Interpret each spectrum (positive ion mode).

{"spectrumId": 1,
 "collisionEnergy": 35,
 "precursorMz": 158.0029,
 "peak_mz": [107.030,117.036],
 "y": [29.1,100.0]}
Reads as inorganic or metal-containing ion. This scan alone may not settle the call. RT 226 s.

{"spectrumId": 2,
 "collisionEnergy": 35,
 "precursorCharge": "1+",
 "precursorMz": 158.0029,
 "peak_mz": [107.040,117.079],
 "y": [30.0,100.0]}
Reads as inorganic or metal-containing ion. This scan alone may not settle the call. RT 228 s.

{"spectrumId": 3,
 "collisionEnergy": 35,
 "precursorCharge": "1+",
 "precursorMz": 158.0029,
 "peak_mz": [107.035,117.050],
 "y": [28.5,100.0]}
Reads as inorganic or metal-containing ion. This scan alone may not settle the call. RT 231 s.

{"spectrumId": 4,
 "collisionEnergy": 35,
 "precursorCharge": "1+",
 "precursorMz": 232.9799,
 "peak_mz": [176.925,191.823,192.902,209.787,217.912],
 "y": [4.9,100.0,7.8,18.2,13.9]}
Reads as inorganic or metal-containing ion. This scan alone may not settle the call. RT 269 s.

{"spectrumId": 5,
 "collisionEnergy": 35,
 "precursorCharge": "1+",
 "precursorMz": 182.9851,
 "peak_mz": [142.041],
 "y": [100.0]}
Reads as inorganic or metal-containing ion. This scan alone may not settle the call. RT 290 s.

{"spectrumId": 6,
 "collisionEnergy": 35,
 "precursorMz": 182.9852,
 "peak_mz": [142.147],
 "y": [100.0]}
Reads as inorganic or metal-containing ion. This scan alone may not settle the call. RT 300 s.

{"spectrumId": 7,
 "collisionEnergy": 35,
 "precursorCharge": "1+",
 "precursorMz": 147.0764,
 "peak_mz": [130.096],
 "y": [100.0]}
Ion formula probably C5H11N2O3+. This scan alone may not settle the call. Some main peaks are unassigned, so the spectrum may be mixed. RT 344 s.

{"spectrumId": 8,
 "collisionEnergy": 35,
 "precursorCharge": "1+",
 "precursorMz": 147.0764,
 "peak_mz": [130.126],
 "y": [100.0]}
Ion formula probably C5H11N2O3+. This scan alone may not settle the call. Some main peaks are unassigned, so the spectrum may be mixed. RT 346 s.

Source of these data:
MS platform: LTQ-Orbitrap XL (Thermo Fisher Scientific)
Sample: blank or medium control
Study: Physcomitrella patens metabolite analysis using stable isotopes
